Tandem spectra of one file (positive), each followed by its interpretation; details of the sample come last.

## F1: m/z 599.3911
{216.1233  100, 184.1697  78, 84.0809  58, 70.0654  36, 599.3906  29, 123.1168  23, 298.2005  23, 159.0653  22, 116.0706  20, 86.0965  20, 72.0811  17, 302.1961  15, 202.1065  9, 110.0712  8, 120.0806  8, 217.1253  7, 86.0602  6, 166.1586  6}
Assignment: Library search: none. Ranked ion formulas (unconfirmed): C31H55N2O9+ 0.21. Fragments with one fitting formula: 166.1586 C11H20N+, 123.1168 C9H15+, 120.0806 C8H10N+, 116.0706 C5H10NO2+, 86.0965 C5H12N+, 86.0602 C4H8NO+, 84.0809 C5H10N+, 72.0811 C4H10N+, 70.0654 C4H8N+. RT 2.0 min.

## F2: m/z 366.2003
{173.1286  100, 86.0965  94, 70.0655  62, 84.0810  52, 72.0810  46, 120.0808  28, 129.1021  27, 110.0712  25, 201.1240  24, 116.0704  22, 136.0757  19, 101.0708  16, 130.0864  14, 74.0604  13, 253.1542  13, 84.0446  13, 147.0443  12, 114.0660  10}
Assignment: [M+H]+ of C18H27N3O5; a weak lead is Ser-Ile-Phe, CCC(C)C(NC(=O)C(N)CO)C(=O)NC(Cc1ccccc1)C(=O)O or something close to it. Likely class: Polypeptides. RT 2.0 min.
Annotated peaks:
- m/z 70.0655 C4H8N+
- m/z 72.0810 C4H10N+
- m/z 74.0604 C3H8NO+
- m/z 84.0446 C4H6NO+
- m/z 84.0810 C5H10N+
- m/z 86.0965 C5H12N+
- m/z 101.0708 C4H9N2O+
- m/z 110.0712 C5H8N3+
- m/z 114.0660 C4H8N3O+
- m/z 116.0704 C5H10NO2+
- m/z 120.0808 C8H10N+
- m/z 129.1021 C6H13N2O+
- m/z 130.0864 C6H12NO2+
- m/z 136.0757 C8H10NO+
- m/z 147.0443 C9H7O2+
- m/z 173.1286 C8H17N2O2+
- m/z 201.1240 C9H17N2O3+
- m/z 253.1542 C13H21N2O3+

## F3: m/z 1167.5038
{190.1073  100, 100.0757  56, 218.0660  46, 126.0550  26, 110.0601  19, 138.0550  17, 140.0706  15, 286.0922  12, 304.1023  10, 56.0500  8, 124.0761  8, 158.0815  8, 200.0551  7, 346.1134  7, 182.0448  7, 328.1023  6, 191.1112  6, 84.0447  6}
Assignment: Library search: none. No formula scored well. Fragments with one fitting formula: 124.0761 C7H10NO+, 84.0447 C4H6NO+, 56.0500 C3H6N+. RT 2.0 min.

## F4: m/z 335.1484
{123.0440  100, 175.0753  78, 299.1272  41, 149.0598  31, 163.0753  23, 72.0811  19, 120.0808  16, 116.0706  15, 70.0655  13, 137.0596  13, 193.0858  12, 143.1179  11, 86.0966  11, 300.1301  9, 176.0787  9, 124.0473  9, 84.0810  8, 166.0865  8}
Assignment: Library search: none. No formula scored well. Mass differences fit 2 H2O to 299.1272. Fragments with one fitting formula: 120.0808 C8H10N+, 116.0706 C5H10NO2+, 86.0966 C5H12N+, 84.0810 C5H10N+, 72.0811 C4H10N+, 70.0655 C4H8N+. RT 2.0 min.

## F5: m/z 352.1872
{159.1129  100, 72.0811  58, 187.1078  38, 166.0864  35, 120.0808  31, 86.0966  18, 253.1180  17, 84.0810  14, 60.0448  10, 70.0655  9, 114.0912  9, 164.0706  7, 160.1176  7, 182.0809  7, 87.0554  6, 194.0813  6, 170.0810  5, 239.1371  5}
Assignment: [M+H]+ of C17H25N3O5; a weak lead is Val-Ser-Phe, CC(C)C(N)C(=O)NC(CO)C(=O)NC(Cc1ccccc1)C(=O)O or something close to it. Likely class: Polypeptides. RT 2.0 min.
Annotated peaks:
- m/z 60.0448 C2H6NO+
- m/z 70.0655 C4H8N+
- m/z 72.0811 C4H10N+
- m/z 84.0810 C5H10N+
- m/z 86.0966 C5H12N+
- m/z 87.0554 C3H7N2O+
- m/z 114.0912 C6H12NO+
- m/z 120.0808 C8H10N+
- m/z 159.1129 C7H15N2O2+
- m/z 164.0706 C9H10NO2+
- m/z 166.0864 C9H12NO2+
- m/z 170.0810 C8H12NO3+
- m/z 182.0809 C9H12NO3+
- m/z 187.1078 C8H15N2O3+
- m/z 194.0813 C10H12NO3+
- m/z 253.1180 C12H17N2O4+ (loss of C5H9NO)
Ranked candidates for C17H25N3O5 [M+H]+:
- Val-Ser-Phe, CC(C)C(N)C(=O)NC(CO)C(=O)NC(Cc1ccccc1)C(=O)O 69%
- Ser-Val-Phe, CC(C)C(NC(=O)C(N)CO)C(=O)NC(Cc1ccccc1)C(=O)O 4%
- other 27%

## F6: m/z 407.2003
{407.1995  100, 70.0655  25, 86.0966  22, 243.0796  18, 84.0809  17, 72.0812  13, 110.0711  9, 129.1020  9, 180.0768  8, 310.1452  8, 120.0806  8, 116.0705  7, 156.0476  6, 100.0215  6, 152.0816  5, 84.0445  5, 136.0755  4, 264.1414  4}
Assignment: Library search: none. No formula scored well. Fragments with one fitting formula: 120.0806 C8H10N+, 116.0705 C5H10NO2+, 86.0966 C5H12N+, 84.0809 C5H10N+, 84.0445 C4H6NO+, 72.0812 C4H10N+, 70.0655 C4H8N+. RT 2.0 min.

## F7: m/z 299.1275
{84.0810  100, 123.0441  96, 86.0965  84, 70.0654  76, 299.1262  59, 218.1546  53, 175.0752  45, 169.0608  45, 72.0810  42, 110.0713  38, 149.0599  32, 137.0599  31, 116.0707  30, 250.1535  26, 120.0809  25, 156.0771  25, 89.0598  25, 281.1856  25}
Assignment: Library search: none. No formula scored well. Fragments with one fitting formula: 120.0809 C8H10N+, 116.0707 C5H10NO2+, 89.0598 C4H9O2+, 86.0965 C5H12N+, 84.0810 C5H10N+, 72.0810 C4H10N+, 70.0654 C4H8N+. RT 2.0 min.

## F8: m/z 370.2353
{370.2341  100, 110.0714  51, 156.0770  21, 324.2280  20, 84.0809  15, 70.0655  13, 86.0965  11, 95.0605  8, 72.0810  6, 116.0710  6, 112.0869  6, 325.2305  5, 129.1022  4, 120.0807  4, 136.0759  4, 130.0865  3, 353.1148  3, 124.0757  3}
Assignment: Tentative composition C18H32N3O5+. A better scan would help confirm this. RT 2.1 min.
Annotated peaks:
- m/z 70.0655 C4H8N+
- m/z 72.0810 C4H10N+
- m/z 84.0809 C5H10N+
- m/z 86.0965 C5H12N+
- m/z 95.0605 C5H7N2+
- m/z 110.0714 C5H8N3+
- m/z 112.0869 C5H10N3+
- m/z 116.0710 C5H10NO2+
- m/z 120.0807 C8H10N+
- m/z 124.0757 C7H10NO+
- m/z 129.1022 C6H13N2O+
- m/z 130.0865 C6H12NO2+
- m/z 136.0759 C8H10NO+
- m/z 156.0770 C6H10N3O2+
- m/z 324.2280 C17H30N3O3+ (loss of CH2O2)
- m/z 370.2341 C18H32N3O5+ precursor

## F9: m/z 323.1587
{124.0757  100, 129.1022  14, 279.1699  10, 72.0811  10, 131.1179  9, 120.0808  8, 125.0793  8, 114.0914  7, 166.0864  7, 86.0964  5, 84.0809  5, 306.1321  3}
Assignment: Tentative composition C16H23N2O5+. RT 2.1 min.
Annotated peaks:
- m/z 72.0811 C4H10N+
- m/z 84.0809 C5H10N+
- m/z 86.0964 C5H12N+
- m/z 114.0914 C6H12NO+
- m/z 120.0808 C8H10N+
- m/z 124.0757 C7H10NO+
- m/z 129.1022 C6H13N2O+
- m/z 131.1179 C6H15N2O+
- m/z 166.0864 C9H12NO2+
- m/z 279.1699 C15H23N2O3+ (loss of CO2)

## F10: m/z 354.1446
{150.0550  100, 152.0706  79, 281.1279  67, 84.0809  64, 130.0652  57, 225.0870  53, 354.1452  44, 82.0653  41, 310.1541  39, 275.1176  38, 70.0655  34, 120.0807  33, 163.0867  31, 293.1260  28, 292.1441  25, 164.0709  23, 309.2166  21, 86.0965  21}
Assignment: [M+H]+ of C19H19N3O4; best candidate, uncertain: Cc1ncc(CO)c(C2NC(C(=O)O)Cc3c2[nH]c2ccccc32)c1O. RT 2.1 min.
Annotated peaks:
- m/z 70.0655 C4H8N+
- m/z 82.0653 C5H8N+
- m/z 84.0809 C5H10N+
- m/z 86.0965 C5H12N+
- m/z 120.0807 C8H10N+
- m/z 130.0652 C9H8N+
- m/z 150.0550 C8H8NO2+
- m/z 152.0706 C8H10NO2+
- m/z 163.0867 C9H11N2O+
- m/z 164.0709 C9H10NO2+
- m/z 225.0870 C10H13N2O4+
- m/z 275.1176 C18H15N2O+ (loss of CH5NO3)
- m/z 281.1279 C17H17N2O2+ (loss of C2H3NO2)
- m/z 292.1441 C18H18N3O+ (loss of CH2O3)
- m/z 310.1541 C18H20N3O2+ (loss of CO2)
- m/z 354.1452 C19H20N3O4+ precursor
Ranked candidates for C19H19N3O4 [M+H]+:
- Cc1ncc(CO)c(C2NC(C(=O)O)Cc3c2[nH]c2ccccc32)c1O 53%
- other 47%

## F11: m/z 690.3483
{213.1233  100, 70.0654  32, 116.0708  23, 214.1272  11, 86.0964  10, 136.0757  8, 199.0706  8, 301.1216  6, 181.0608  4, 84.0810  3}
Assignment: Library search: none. No formula scored well. Fragments with one fitting formula: 116.0708 C5H10NO2+, 86.0964 C5H12N+, 70.0654 C4H8N+. RT 2.1 min.

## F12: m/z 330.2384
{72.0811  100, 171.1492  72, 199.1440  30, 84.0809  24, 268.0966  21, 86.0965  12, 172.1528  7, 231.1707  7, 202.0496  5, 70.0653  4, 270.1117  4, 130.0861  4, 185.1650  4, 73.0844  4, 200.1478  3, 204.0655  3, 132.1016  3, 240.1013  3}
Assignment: C16H32N3O4+; most likely C16H31N3O4 as [M+H]+. No structure assigned. RT 2.1 min.
Annotated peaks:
- m/z 70.0653 C4H8N+
- m/z 72.0811 C4H10N+
- m/z 84.0809 C5H10N+
- m/z 86.0965 C5H12N+
- m/z 171.1492 C9H19N2O+
- m/z 199.1440 C10H19N2O2+
- m/z 231.1707 C11H23N2O3+ (loss of C5H9NO)
Ranked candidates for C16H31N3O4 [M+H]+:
- Val-Val-Leu, CC(C)CC(NC(=O)C(NC(=O)C(N)C(C)C)C(C)C)C(=O)O 29%
- Val-Val-Ile, CCC(C)C(NC(=O)C(NC(=O)C(N)C(C)C)C(C)C)C(=O)O 18%
- other 53%

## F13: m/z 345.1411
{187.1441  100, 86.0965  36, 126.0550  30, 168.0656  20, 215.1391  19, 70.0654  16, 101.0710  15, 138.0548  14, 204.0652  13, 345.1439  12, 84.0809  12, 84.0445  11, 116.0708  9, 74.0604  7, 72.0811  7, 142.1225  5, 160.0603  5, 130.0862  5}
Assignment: Tentative composition C16H22N2NaO5+. This ion alone may not settle the call. RT 2.1 min.
Annotated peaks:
- m/z 70.0654 C4H8N+
- m/z 72.0811 C4H10N+
- m/z 74.0604 C3H8NO+
- m/z 84.0445 C4H6NO+
- m/z 84.0809 C5H10N+
- m/z 86.0965 C5H12N+
- m/z 101.0710 C4H9N2O+
- m/z 116.0708 C5H10NO2+
- m/z 126.0550 C6H8NO2+
- m/z 130.0862 C6H12NO2+
- m/z 138.0548 C7H8NO2+
- m/z 142.1225 C8H16NO+
- m/z 160.0603 C6H10NO4+
- m/z 168.0656 C8H10NO3+
- m/z 187.1441 C9H19N2O2+
- m/z 204.0652 C11H10NO3+
- m/z 215.1391 C10H19N2O3+
- m/z 345.1439 C16H22N2NaO5+ precursor

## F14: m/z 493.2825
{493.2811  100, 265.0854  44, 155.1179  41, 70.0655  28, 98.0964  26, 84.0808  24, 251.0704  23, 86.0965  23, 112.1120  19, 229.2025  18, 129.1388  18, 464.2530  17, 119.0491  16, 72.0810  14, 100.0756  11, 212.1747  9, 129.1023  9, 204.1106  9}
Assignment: C28H37N4O4+; most likely C28H36N4O4 as [M+H]+. No structure assigned. RT 2.1 min.
Annotated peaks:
- m/z 70.0655 C4H8N+
- m/z 72.0810 C4H10N+
- m/z 84.0808 C5H10N+
- m/z 86.0965 C5H12N+
- m/z 98.0964 C6H12N+
- m/z 100.0756 C5H10NO+
- m/z 112.1120 C7H14N+
- m/z 119.0491 C8H7O+
- m/z 129.1023 C6H13N2O+
- m/z 129.1388 C7H17N2+
- m/z 155.1179 C8H15N2O+
- m/z 212.1747 C11H22N3O+
- m/z 229.2025 C11H25N4O+
- m/z 251.0704 C16H11O3+
- m/z 265.0854 C17H13O3+
- m/z 464.2530 C27H34N3O4+ (loss of CH3N)
- m/z 493.2811 C28H37N4O4+ precursor
Ranked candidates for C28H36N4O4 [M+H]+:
- O=C1C2c3cc(ccc3OC2c2ccc(O)cc2)C2CC(O)=NCCCN1CCCCNCCCN2 24%
- O=C1CC2NCCCNCCCCN(CCCN1)C(=O)C=Cc1ccc(O)c(c1)Oc1ccc2cc1 20%
- O=C1CC2NCCCNCCCCN(CCCN1)C(=O)C1c3c(cccc32)OC1c1ccc(O)cc1 6%
- O=C1CC2NCCCCNCCCN(CCCN1)C(=O)C1c3cc2ccc3OC1c1ccc(O)cc1 3%
- other 47%

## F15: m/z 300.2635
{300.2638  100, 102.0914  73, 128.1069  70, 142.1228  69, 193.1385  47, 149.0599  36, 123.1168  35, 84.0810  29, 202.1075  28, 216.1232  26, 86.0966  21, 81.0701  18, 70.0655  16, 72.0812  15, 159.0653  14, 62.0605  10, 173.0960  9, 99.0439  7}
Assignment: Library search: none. Ranked ion formulas (unconfirmed): C16H34N3O2+ 0.10. Fragments with one fitting formula: 123.1168 C9H15+, 86.0966 C5H12N+, 84.0810 C5H10N+, 81.0701 C6H9+, 72.0812 C4H10N+, 70.0655 C4H8N+, 62.0605 C2H8NO+. RT 2.1 min.

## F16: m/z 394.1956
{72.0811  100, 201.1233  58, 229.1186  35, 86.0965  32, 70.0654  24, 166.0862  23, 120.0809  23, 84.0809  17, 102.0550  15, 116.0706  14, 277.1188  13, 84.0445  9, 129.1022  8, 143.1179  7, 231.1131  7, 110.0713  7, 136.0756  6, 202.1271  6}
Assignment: [M+H]+ of C19H27N3O6; a weak lead is Val-Glu-Phe, CC(C)C(N)C(=O)NC(CCC(=O)O)C(=O)NC(Cc1ccccc1)C(=O)O or something close to it. Likely class: Carboxylic acids and derivatives. RT 2.1 min.
Annotated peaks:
- m/z 70.0654 C4H8N+
- m/z 72.0811 C4H10N+
- m/z 84.0445 C4H6NO+
- m/z 84.0809 C5H10N+
- m/z 86.0965 C5H12N+
- m/z 102.0550 C4H8NO2+
- m/z 110.0713 C5H8N3+
- m/z 116.0706 C5H10NO2+
- m/z 120.0809 C8H10N+
- m/z 129.1022 C6H13N2O+
- m/z 136.0756 C8H10NO+
- m/z 143.1179 C7H15N2O+
- m/z 166.0862 C9H12NO2+
- m/z 201.1233 C9H17N2O3+
- m/z 229.1186 C10H17N2O4+
- m/z 231.1131 C13H15N2O2+
- m/z 277.1188 C14H17N2O4+
Ranked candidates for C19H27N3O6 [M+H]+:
- Val-Glu-Phe, CC(C)C(N)C(=O)NC(CCC(=O)O)C(=O)NC(Cc1ccccc1)C(=O)O 69%
- other 31%

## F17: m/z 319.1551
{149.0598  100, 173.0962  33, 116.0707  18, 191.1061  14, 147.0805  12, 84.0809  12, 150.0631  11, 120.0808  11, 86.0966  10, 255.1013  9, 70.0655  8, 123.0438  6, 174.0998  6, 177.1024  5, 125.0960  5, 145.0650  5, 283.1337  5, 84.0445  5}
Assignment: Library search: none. No formula scored well. Mass differences fit C6H10O4 to 173.0962. Fragments with one fitting formula: 120.0808 C8H10N+, 116.0707 C5H10NO2+, 86.0966 C5H12N+, 84.0809 C5H10N+, 70.0655 C4H8N+. RT 2.1 min.

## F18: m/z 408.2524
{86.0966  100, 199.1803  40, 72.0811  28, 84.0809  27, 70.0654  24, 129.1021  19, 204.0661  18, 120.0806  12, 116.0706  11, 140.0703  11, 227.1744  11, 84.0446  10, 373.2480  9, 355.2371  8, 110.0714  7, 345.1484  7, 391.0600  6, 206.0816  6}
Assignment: [M+H]+ of C21H33N3O5; a weak lead is Leu-Ile-Tyr, CCC(C)C(NC(=O)C(N)CC(C)C)C(=O)NC(Cc1ccc(O)cc1)C(=O)O or something close to it. RT 2.1 min.
Annotated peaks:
- m/z 70.0654 C4H8N+
- m/z 72.0811 C4H10N+
- m/z 84.0446 C4H6NO+
- m/z 84.0809 C5H10N+
- m/z 86.0966 C5H12N+
- m/z 110.0714 C5H8N3+
- m/z 116.0706 C5H10NO2+
- m/z 120.0806 C8H10N+
- m/z 129.1021 C6H13N2O+
- m/z 140.0703 C7H10NO2+
- m/z 199.1803 C11H23N2O+
- m/z 204.0661 C11H10NO3+
- m/z 206.0816 C11H12NO3+
- m/z 227.1744 C12H23N2O2+
Ranked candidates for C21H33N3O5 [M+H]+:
- Leu-Ile-Tyr, CCC(C)C(NC(=O)C(N)CC(C)C)C(=O)NC(Cc1ccc(O)cc1)C(=O)O 5%
- Leu-Leu-Tyr, CC(C)CC(N)C(=O)NC(CC(C)C)C(=O)NC(Cc1ccc(O)cc1)C(=O)O 5%
- Ile-Ile-Tyr, CCC(C)C(N)C(=O)NC(C(=O)NC(Cc1ccc(O)cc1)C(=O)O)C(C)CC 3%
- Ile-Leu-Tyr, CCC(C)C(N)C(=O)NC(CC(C)C)C(=O)NC(Cc1ccc(O)cc1)C(=O)O 3%
- other 84%

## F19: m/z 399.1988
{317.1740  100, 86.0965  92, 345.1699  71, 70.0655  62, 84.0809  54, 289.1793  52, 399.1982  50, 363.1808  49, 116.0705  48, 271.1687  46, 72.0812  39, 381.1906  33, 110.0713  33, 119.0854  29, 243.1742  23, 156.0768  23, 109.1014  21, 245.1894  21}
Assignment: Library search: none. No formula scored well. Fragments with one fitting formula: 119.0854 C9H11+, 116.0705 C5H10NO2+, 109.1014 C8H13+, 86.0965 C5H12N+, 84.0809 C5H10N+, 72.0812 C4H10N+, 70.0655 C4H8N+. RT 2.1 min.

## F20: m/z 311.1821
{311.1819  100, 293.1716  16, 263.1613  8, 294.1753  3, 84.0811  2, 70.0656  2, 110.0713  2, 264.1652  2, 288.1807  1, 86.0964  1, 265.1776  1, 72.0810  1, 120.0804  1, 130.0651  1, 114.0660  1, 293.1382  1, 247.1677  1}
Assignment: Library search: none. Ranked ion formulas (unconfirmed): C12H27N2O7+ 0.14. Mass differences fit H2O to 293.1716. Fragments with one fitting formula: 120.0804 C8H10N+, 86.0964 C5H12N+, 84.0811 C5H10N+, 72.0810 C4H10N+, 70.0656 C4H8N+. RT 2.1 min.

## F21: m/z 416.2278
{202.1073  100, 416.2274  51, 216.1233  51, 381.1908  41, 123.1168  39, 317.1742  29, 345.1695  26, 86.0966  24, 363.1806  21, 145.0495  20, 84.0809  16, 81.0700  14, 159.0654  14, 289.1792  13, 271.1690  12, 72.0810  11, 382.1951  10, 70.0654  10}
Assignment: Tentative composition C20H34NO8+. RT 2.1 min.
Annotated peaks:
- m/z 81.0700 C6H9+
- m/z 123.1168 C9H15+
- m/z 145.0495 C6H9O4+
- m/z 159.0654 C7H11O4+
- m/z 202.1073 C9H16NO4+
- m/z 216.1233 C10H18NO4+
- m/z 271.1690 C18H23O2+
- m/z 289.1792 C18H25O3+
- m/z 317.1742 C19H25O4+ (loss of CH9NO4)
- m/z 345.1695 C20H25O5+ (loss of H9NO3)
- m/z 363.1806 C20H27O6+ (loss of 2 H2O + NH3)
- m/z 381.1908 C20H29O7+ (loss of H2O + NH3)
- m/z 416.2274 C20H34NO8+ precursor

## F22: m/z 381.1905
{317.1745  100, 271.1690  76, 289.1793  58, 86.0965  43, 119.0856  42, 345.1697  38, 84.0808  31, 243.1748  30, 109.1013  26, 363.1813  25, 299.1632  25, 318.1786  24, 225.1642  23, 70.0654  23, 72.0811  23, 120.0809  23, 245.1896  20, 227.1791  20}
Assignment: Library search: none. No formula scored well. Mass differences fit H2O to 363.1813, 2 H2O to 345.1697, CH2O2 + H2O to 317.1745. Fragments with one fitting formula: 120.0809 C8H10N+, 119.0856 C9H11+, 109.1013 C8H13+, 86.0965 C5H12N+, 84.0808 C5H10N+, 72.0811 C4H10N+, 70.0654 C4H8N+. RT 2.2 min.

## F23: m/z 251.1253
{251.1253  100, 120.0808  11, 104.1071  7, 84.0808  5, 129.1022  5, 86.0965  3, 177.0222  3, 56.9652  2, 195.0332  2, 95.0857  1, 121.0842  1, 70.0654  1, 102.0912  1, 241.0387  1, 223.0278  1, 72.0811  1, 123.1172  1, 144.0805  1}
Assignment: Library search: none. No formula scored well. Fragments with one fitting formula: 144.0805 C10H10N+, 123.1172 C9H15+, 120.0808 C8H10N+, 104.1071 C5H14NO+, 95.0857 C7H11+, 86.0965 C5H12N+, 84.0808 C5H10N+, 72.0811 C4H10N+, 70.0654 C4H8N+. RT 2.2 min.

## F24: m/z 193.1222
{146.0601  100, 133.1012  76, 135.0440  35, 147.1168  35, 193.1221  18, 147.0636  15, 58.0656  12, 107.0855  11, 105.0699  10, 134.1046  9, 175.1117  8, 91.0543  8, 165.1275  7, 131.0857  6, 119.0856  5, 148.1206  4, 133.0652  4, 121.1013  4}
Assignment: The ion is C12H17O2+. RT 2.2 min.
Annotated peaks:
- m/z 91.0543 C7H7+
- m/z 105.0699 C8H9+ (loss of C4H8O2)
- m/z 107.0855 C8H11+ (loss of C4H6O2)
- m/z 119.0856 C9H11+ (loss of C3H6O2)
- m/z 131.0857 C10H11+ (loss of C2H6O2)
- m/z 133.1012 C10H13+ (loss of C2H4O2)
- m/z 135.0440 C8H7O2+ (loss of C4H10)
- m/z 147.1168 C11H15+ (loss of CH2O2)
- m/z 165.1275 C11H17O+ (loss of CO)
- m/z 175.1117 C12H15O+ (loss of H2O)
- m/z 193.1221 C12H17O2+ precursor

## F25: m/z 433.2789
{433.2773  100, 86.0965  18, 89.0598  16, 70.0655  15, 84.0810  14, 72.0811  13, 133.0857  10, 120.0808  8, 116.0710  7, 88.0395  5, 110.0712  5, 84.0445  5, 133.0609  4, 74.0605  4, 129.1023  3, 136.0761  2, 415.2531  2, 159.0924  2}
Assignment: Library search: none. No formula scored well. Fragments with one fitting formula: 136.0761 C8H10NO+, 120.0808 C8H10N+, 116.0710 C5H10NO2+, 89.0598 C4H9O2+, 88.0395 C3H6NO2+, 86.0965 C5H12N+, 84.0810 C5H10N+, 84.0445 C4H6NO+, 74.0605 C3H8NO+, 72.0811 C4H10N+, 70.0655 C4H8N+. RT 2.2 min.

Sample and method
Sample origin: Mus musculus
MS platform: Q Exactive
Preparation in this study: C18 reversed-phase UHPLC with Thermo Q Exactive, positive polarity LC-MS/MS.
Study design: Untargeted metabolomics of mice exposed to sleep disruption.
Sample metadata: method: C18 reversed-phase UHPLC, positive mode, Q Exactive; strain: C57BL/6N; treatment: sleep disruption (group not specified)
Study: ONR MouseStudy
